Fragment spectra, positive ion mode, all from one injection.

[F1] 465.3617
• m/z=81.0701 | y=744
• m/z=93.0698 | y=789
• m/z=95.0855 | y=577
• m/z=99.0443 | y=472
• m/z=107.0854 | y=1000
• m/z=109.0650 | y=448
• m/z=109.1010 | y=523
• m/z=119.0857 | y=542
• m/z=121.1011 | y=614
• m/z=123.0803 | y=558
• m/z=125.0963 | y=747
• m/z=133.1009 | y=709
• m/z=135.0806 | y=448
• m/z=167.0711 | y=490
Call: Low-mass fragments fit 119.0857 C9H11+, 109.1010 C8H13+, 109.0650 C7H9O+, 107.0854 C8H11+, 99.0443 C5H7O2+, 95.0855 C7H11+, 93.0698 C7H9+, 81.0701 C6H9+. Formula: undetermined. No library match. tR 5.2 min.

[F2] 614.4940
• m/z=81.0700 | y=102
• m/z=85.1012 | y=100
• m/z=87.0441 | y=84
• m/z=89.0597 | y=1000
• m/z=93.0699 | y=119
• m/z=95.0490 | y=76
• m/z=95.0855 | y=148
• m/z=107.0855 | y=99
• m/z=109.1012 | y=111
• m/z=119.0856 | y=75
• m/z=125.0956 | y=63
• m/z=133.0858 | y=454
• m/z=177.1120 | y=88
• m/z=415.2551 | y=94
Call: Low-mass fragments fit 119.0856 C9H11+, 109.1012 C8H13+, 107.0855 C8H11+, 95.0855 C7H11+, 95.0490 C6H7O+, 93.0699 C7H9+, 89.0597 C4H9O2+, 87.0441 C4H7O2+, 85.1012 C6H13+, 81.0700 C6H9+. Formula: undetermined. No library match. tR 6.8 min.

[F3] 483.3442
• m/z=81.0700 | y=161 | annotation=C6H9+
• m/z=95.0854 | y=100 | annotation=C7H11+
• m/z=107.0856 | y=87 | annotation=C8H11+
• m/z=109.1012 | y=102 | annotation=C8H13+
• m/z=121.1010 | y=74
• m/z=133.1014 | y=72
• m/z=135.1166 | y=62 | annotation=C10H15+
• m/z=145.1008 | y=65 | annotation=C11H13+
• m/z=147.1168 | y=72 | annotation=C11H15+
• m/z=149.0965 | y=63 | annotation=C10H13O+
• m/z=167.1062 | y=104 | annotation=C10H15O2+
• m/z=191.1061 | y=59 | annotation=C12H15O2+
• m/z=209.1167 | y=120 | annotation=C12H17O3+
• m/z=483.3443 | y=1000 | annotation=C29H48NaO4+ (precursor)
Call: Ion formula probably C29H48NaO4+. Confidence 0.68. tR 7.2 min.
Possible structures for C29H48O4 [M+Na]+ (probability): Lexacalcitol, C=C1C(=CC=C2CCCC3(C)C2CCC3C(C)OCCCC(O)(CC)CC)CC(O)CC1O: 0.25; something else: 0.75

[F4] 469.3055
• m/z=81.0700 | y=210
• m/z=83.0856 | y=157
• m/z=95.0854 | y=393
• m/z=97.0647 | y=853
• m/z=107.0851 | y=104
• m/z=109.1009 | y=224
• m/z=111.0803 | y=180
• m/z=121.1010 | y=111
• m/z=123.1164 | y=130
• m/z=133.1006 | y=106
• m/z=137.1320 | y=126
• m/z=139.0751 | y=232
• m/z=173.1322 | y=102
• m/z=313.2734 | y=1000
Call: Low-mass fragments fit 173.1322 C13H17+, 137.1320 C10H17+, 123.1164 C9H15+, 111.0803 C7H11O+, 109.1009 C8H13+, 107.0851 C8H11+, 97.0647 C6H9O+, 95.0854 C7H11+, 83.0856 C6H11+, 81.0700 C6H9+. Formula: undetermined. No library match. tR 7.3 min.

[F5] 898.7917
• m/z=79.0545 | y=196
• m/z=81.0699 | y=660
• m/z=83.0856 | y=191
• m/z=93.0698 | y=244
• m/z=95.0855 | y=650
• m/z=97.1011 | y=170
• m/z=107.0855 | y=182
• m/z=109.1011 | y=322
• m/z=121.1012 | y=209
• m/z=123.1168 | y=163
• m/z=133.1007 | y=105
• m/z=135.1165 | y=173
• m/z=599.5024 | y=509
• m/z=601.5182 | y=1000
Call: Low-mass fragments fit 135.1165 C10H15+, 123.1168 C9H15+, 109.1011 C8H13+, 107.0855 C8H11+, 97.1011 C7H13+, 95.0855 C7H11+, 93.0698 C7H9+, 83.0856 C6H11+, 81.0699 C6H9+, 79.0545 C6H7+. Formula: undetermined. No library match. tR 9.4 min.

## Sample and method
Study organism: Homo sapiens
Mass spectrometer: Q Exactive
Setting: house
Material: surface swab
Extract: ethanol
Dataset: Homechem LCMS data
